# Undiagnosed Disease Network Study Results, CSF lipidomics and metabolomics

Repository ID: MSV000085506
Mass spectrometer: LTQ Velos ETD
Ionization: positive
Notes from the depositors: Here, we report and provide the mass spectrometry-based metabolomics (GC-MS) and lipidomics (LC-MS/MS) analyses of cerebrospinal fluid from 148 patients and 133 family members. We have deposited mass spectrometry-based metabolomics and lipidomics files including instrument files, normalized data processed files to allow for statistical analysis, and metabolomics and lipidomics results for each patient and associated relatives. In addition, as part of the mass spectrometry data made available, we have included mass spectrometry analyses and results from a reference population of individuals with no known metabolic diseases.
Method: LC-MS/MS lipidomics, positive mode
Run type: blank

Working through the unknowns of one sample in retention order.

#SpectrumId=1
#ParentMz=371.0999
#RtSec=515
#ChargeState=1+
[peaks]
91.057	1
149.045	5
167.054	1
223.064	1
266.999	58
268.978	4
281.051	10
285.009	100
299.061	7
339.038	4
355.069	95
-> Reads as siloxane background ion. This scan alone may not settle the call.

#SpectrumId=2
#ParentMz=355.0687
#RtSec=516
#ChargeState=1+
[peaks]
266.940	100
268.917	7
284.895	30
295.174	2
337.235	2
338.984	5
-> Reads as siloxane background ion. This scan alone may not settle the call.

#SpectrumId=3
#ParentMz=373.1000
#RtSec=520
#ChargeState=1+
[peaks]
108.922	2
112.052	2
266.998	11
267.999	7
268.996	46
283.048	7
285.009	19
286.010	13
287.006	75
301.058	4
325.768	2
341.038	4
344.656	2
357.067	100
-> Formula candidates: C22H17N2O2S+ 0.23.

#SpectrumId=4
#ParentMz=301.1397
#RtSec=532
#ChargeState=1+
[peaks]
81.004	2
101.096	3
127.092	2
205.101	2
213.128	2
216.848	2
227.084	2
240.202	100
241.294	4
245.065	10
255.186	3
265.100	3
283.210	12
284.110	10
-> Ion formula probably C16H22NaO4+. This scan alone may not settle the call.

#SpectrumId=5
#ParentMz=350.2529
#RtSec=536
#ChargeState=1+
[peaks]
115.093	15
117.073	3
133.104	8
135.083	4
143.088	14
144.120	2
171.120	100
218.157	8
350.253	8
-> Formula candidates: C21H36NOS+ 0.56. The first would be C21H35NOS as [M+H]+. If C21H36NOS+: fragments: 218.157 C11H24NOS+, 171.120 C10H19S+, 143.088 C8H15S+, 133.104 C7H17S+.

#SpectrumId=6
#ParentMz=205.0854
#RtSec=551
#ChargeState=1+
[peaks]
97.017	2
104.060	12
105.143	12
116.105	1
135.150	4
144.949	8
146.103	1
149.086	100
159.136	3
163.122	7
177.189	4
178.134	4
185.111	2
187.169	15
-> Ion formula probably C12H13O3+. This scan alone may not settle the call. Some main peaks are unassigned, so the spectrum may be mixed.

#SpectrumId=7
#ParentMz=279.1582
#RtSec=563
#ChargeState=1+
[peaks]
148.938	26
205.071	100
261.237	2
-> The ion is C16H23O4+. This scan alone may not settle the call. Some main peaks are unassigned, so the spectrum may be mixed.

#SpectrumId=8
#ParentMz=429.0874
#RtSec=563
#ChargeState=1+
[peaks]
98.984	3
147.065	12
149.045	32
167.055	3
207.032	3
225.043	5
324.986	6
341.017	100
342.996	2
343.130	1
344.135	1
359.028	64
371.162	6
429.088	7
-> Reads as siloxane background ion.

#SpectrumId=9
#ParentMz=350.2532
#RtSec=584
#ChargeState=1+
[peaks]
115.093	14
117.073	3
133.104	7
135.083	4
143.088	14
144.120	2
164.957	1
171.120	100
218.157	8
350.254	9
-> Formula candidates: C21H36NOS+ 0.59. The first would be C21H35NOS as [M+H]+. If C21H36NOS+: peaks explained: 218.157 C11H24NOS+, 171.120 C10H19S+, 143.088 C8H15S+, 135.083 C6H15OS+, 133.104 C7H17S+.

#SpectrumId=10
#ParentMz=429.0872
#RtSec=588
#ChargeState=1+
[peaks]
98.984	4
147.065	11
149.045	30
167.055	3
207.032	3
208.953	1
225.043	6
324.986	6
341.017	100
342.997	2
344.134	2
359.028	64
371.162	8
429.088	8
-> Reads as siloxane background ion.

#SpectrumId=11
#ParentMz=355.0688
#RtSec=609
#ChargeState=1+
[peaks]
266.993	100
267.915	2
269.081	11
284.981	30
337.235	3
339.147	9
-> Reads as siloxane background ion. This scan alone may not settle the call.

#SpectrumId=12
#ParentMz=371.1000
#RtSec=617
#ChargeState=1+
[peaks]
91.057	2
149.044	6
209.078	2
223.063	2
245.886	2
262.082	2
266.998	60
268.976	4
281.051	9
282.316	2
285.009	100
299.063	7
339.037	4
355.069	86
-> Reads as siloxane background ion. This scan alone may not settle the call.

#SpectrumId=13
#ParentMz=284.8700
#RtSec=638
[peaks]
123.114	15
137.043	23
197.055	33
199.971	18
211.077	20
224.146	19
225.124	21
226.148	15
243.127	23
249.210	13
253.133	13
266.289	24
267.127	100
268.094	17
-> Reads as inorganic or metal-containing ion. This scan alone may not settle the call.

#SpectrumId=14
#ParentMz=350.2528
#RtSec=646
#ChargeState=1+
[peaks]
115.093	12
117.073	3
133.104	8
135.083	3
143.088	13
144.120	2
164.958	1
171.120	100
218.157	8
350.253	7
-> Formula candidates: C21H36NOS+ 0.61. The first would be C21H35NOS as [M+H]+. If C21H36NOS+: peaks explained: 218.157 C11H24NOS+, 171.120 C10H19S+, 143.088 C8H15S+, 133.104 C7H17S+.

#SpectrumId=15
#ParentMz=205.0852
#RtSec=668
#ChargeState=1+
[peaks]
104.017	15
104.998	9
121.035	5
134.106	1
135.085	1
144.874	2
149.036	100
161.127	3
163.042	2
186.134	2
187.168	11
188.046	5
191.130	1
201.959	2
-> Ion formula probably C12H13O3+. This scan alone may not settle the call. Some main peaks are unassigned, so the spectrum may be mixed.

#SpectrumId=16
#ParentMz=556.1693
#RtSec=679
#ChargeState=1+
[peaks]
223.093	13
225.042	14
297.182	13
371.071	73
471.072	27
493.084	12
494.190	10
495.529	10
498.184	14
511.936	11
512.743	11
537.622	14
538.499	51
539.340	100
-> Reads as siloxane background ion. This scan alone may not settle the call.

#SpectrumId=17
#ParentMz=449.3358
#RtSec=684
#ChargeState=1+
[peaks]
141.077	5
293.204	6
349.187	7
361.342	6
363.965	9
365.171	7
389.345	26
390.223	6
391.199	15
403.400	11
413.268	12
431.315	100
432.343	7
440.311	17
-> Ion formula probably C26H45N2O4+. This scan alone may not settle the call. Some main peaks are unassigned, so the spectrum may be mixed.

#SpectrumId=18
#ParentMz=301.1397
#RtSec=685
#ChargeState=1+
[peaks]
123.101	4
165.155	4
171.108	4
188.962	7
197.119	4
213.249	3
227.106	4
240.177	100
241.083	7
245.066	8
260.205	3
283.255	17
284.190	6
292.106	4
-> The ion is C16H22NaO4+. This ion alone may not settle the call.

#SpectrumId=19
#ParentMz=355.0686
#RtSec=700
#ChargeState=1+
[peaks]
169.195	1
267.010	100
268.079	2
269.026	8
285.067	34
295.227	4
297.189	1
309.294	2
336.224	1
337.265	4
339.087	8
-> Reads as siloxane background ion. This scan alone may not settle the call.

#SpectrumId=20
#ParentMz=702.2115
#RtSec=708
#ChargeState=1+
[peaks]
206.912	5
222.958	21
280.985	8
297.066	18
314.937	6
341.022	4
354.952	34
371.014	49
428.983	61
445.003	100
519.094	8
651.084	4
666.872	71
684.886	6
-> Reads as siloxane background ion. This scan alone may not settle the call.

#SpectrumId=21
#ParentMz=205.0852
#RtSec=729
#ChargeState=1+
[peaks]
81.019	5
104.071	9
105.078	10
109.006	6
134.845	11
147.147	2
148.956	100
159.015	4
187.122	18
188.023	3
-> Ion formula probably C12H13O3+. This scan alone may not settle the call. Some main peaks are unassigned, so the spectrum may be mixed.

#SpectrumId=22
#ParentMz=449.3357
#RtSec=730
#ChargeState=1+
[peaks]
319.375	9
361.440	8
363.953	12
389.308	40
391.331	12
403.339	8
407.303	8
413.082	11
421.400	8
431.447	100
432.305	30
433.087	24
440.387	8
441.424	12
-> Ion formula probably C26H45N2O4+. This scan alone may not settle the call. Some main peaks are unassigned, so the spectrum may be mixed.

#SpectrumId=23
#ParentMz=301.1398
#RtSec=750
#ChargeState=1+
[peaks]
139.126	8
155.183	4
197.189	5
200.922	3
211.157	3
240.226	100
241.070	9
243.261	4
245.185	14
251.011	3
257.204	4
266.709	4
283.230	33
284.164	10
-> Ion formula probably C16H22NaO4+. This scan alone may not settle the call.

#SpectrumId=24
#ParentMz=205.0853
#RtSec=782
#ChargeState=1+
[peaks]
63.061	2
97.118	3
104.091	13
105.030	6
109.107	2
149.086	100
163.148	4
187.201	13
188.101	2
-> Ion formula probably C12H13O3+. This scan alone may not settle the call. Some main peaks are unassigned, so the spectrum may be mixed.

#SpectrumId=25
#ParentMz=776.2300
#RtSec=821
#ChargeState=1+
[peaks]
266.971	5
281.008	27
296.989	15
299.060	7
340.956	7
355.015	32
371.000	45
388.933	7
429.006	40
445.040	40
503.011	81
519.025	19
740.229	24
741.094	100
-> Reads as siloxane background ion. This scan alone may not settle the call.

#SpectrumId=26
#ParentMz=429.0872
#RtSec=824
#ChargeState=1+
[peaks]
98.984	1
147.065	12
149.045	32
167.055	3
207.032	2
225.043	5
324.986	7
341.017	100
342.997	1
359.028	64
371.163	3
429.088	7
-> Reads as siloxane background ion.

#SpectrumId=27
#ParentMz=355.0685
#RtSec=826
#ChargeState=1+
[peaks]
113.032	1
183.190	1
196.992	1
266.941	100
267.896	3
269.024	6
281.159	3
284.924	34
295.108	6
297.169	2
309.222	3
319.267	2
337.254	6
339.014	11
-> Reads as inorganic or metal-containing ion.

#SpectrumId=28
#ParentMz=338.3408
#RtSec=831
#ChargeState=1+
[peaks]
95.085	10 <C7H11+>
97.101	16 <C7H13+>
109.101	9 <C8H13+>
111.117	12 <C8H15+>
114.091	11 <C6H12NO+>
128.107	10 <C7H14NO+>
135.117	12 <C10H15+>
142.123	8 <C8H16NO+>
149.132	11 <C11H17+>
156.138	7 <C9H18NO+>
163.148	8 <C12H19+>
303.304	35 <C22H39+ (loss of H2O + NH3)>
321.315	36 <C22H41O+ (loss of NH3)>
338.341	100 <C22H44NO+ (precursor)>
-> Tentatively the lipid FA 22:1 amide (C22H43NO, [M+H]+).

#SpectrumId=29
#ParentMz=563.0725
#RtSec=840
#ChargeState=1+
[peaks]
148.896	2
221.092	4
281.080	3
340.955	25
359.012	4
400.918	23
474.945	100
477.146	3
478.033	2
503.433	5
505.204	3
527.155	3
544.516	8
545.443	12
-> Reads as siloxane background ion. This scan alone may not settle the call.
